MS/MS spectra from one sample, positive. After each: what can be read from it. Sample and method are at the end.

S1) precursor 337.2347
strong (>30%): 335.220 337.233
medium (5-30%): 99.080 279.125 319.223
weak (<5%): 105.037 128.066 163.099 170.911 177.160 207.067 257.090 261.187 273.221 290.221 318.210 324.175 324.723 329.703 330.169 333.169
Best ion formula, uncertain: C18H34NaO4+. A better scan would help confirm this. Elutes at 5.1 min.

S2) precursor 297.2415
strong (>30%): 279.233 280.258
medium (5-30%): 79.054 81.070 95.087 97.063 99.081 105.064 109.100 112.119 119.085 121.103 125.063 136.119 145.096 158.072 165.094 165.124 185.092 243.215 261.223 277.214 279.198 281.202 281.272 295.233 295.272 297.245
Best ion formula, uncertain: C18H33O3+. Elutes at 5.1 min.

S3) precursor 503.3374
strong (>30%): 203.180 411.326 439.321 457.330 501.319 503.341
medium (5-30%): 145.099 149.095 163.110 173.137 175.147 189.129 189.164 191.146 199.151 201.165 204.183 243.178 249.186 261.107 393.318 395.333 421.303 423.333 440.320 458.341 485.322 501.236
Likely Medicagenic acid, CC1(C)CCC2(C(=O)O)CCC3(C)C(=CCC4C5(C)CC(O)C(O)C(C)(C(=O)O)C5CCC43C)C2C1 or a close isomer (C30H46O6, [M+H]+). (p = 0.72). Elutes at 5.1 min.
Ranked candidates for C30H46O6 [M+H]+: Medicagenic acid, CC1(C)CCC2(C(=O)O)CCC3(C)C(=CCC4C5(C)CC(O)C(O)C(C)(C(=O)O)C5CCC43C)C2C1 46%; CC1CCC2(C(=O)O)CCC3(C(=O)O)C(=CCC4C5(C)CC(O)C(O)C(C)(C)C5CCC43C)C2C1C 5%; CC1CCC2(C(=O)O)CCC3(C)C(=CCC4C5(C)CC(O)C(O)C(C)(C(=O)O)C5CCC43C)C2C1C (in silico) 3%; something else 46%
Peak formulas, by exact mass: 149.095 C10H13O+; 175.147 C13H19+; 189.164 C14H21+; 201.165 C15H21+; 203.180 C15H23+; 411.326 C28H43O2+ loss of C2H4O4; 439.321 C29H43O3+ loss of CH2O2 + H2O; 457.330 C29H45O4+ loss of CH2O2; 503.341 precursor

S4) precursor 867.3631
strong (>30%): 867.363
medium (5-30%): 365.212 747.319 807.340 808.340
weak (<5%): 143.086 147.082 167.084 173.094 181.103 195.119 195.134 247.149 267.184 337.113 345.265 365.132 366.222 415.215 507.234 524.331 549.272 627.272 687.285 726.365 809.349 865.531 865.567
Best ion formula, uncertain: C40H60NaO19+. (p = 0.55). Elutes at 5.1 min.
Peak formulas, by exact mass: 143.086 C11H11+; 173.094 C10H14NaO+; 247.149 C19H19+; 337.113 C13H21O10+; 345.265 C19H37O5+; 365.132 C29H17+; 365.212 C24H29O3+; 415.215 C17H35O11+; 507.234 C28H36NaO7+; 549.272 C22H45O15+; 627.272 C23H47O19+; 807.340 C38H56NaO17+ loss of C2H4O2; 867.363 precursor

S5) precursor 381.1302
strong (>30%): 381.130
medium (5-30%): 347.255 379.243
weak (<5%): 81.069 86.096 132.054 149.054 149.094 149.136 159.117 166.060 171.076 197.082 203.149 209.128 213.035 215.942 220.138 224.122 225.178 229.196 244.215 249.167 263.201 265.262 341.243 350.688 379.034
Fragments with one fitting formula: 171.076 C7H11N2O3+, 166.060 C7H8N3O2+, 159.117 C12H15+, 86.096 C5H12N+, 81.069 C6H9+. Elutes at 5.1 min.

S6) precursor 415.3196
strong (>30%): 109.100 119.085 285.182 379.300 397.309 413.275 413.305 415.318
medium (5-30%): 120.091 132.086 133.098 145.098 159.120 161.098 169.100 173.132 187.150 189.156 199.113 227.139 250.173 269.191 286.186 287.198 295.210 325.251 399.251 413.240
Ion formula C27H43O3+; adduct and structure open. Elutes at 5.1 min.

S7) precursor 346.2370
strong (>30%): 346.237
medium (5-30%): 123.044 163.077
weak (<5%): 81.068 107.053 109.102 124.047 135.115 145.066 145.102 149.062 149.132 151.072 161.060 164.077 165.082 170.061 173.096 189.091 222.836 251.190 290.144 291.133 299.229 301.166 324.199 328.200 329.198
Best ion formula, uncertain: C21H32NO3+. (p = 0.81). Elutes at 5.1 min.
Peak formulas, by exact mass: 109.102 C8H13+; 123.044 C7H7O2+; 145.102 C11H13+; 149.132 C11H17+ loss of C10H15NO3; 161.060 C10H9O2+ loss of C11H23NO; 170.061 C11H8NO+ loss of C10H24O2; 173.096 C12H13O+ loss of C9H19NO2; 189.091 C12H13O2+ loss of C9H19NO; 346.237 precursor

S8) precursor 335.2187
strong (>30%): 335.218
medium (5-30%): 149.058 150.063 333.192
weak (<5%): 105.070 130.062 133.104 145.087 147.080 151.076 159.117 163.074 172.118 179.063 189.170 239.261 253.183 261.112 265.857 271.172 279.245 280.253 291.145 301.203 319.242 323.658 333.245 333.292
Best ion formula, uncertain: C18H32NaO4+. A better scan would help confirm this. Elutes at 5.1 min.

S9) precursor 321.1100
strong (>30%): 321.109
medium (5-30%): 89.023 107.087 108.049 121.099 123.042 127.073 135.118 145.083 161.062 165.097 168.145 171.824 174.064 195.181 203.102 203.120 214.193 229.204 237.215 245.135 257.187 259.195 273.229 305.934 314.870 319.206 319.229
Best ion formula, uncertain: C18H18NaO4+. Elutes at 5.2 min.

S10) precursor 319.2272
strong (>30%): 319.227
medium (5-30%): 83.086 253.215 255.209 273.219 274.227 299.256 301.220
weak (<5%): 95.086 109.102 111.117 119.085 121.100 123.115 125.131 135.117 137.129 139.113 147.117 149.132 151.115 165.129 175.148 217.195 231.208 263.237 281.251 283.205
Ion formula C20H31O3+; adduct and structure open. Elutes at 5.2 min.

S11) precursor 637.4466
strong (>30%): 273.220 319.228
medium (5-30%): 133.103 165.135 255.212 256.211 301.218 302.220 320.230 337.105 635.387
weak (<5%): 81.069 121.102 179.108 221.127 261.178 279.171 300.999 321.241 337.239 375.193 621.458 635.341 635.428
Ion formula C40H61O6+; adduct and structure open. A better scan would help confirm this. (p = 0.97). Elutes at 5.2 min.
Peak formulas, by exact mass: 273.220 C19H29O+; 319.228 C20H31O3+; 321.241 C20H33O3+

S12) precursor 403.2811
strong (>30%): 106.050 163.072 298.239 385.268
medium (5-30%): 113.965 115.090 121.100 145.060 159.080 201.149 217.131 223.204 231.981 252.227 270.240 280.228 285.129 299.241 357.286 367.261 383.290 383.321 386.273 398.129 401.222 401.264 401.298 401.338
Mass differences fit 2 H2O to 367.261. Fragments with one fitting formula: 145.060 C5H9N2O3+, 106.050 C3H8NO3+. Formula candidates: C20H39N2O6+ (42% of fragment height). Elutes at 5.2 min.

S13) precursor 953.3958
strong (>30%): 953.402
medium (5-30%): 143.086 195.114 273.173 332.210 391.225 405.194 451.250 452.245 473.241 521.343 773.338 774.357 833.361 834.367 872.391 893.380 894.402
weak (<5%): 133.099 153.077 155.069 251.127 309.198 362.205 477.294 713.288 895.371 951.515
Best ion formula, uncertain: C44H66NaO21+. A better scan would help confirm this. (p = 0.87). Elutes at 5.2 min.
Peak formulas, by exact mass: 143.086 C11H11+; 251.127 C14H19O4+; 332.210 C22H29NaO+•; 362.205 C19H31NaO5+•; 713.288 C30H49O19+; 833.361 C42H57O17+ loss of C2H9NaO4; 953.402 precursor

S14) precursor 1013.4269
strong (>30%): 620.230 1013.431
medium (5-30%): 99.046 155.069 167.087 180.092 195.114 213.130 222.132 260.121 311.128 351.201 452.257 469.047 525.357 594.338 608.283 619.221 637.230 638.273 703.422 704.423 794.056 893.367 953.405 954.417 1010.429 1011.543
Mass differences fit C2H4O2 to 953.405. Elutes at 5.2 min.

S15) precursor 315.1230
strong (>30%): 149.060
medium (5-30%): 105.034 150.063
Tentatively Diethylene glycol dibenzoate, O=C(OCCOCCOC(=O)c1ccccc1)c1ccccc1 (C18H18O5, [M+H]+). (p = 0.62). Elutes at 5.3 min.
Ranked candidates for C18H18O5 [M+H]+: Diethylene glycol dibenzoate, O=C(OCCOCCOC(=O)c1ccccc1)c1ccccc1 62%; something else 38%
Peak formulas, by exact mass: 105.034 C7H5O+; 149.060 C9H9O2+ loss of C9H10O3

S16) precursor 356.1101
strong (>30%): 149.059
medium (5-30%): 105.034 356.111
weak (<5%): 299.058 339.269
Formula candidates: C12H23NO9P+ (51% of fragment height). Elutes at 5.3 min.

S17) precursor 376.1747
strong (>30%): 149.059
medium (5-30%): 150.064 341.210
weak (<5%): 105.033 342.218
Tentatively Triethylene glycol dibenzoate, O=C(OCCOCCOCCOC(=O)c1ccccc1)c1ccccc1 (C20H22O6, [M+NH4]+). A better scan would help confirm this. (p = 0.62). Elutes at 5.3 min.
Ranked candidates for C20H22O6 [M+NH4]+: Triethylene glycol dibenzoate, O=C(OCCOCCOCCOC(=O)c1ccccc1)c1ccccc1 62%; something else 38%
Peak formulas, by exact mass: 105.033 C7H5O+; 149.059 C9H9O2+

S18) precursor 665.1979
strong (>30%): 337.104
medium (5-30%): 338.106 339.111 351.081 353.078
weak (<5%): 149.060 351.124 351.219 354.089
Formula candidates: C33H33N2O13+ (85% of fragment height). Elutes at 5.3 min.

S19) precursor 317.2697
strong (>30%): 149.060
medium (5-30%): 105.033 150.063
C18H37O4+; most likely C18H36O4 as [M+H]+. No structure assigned. Elutes at 5.4 min.

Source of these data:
Organism or sample type: Homo sapiens
Mass spectrometer: maXis
Material: feces
Study: Danone fermentation study
Repository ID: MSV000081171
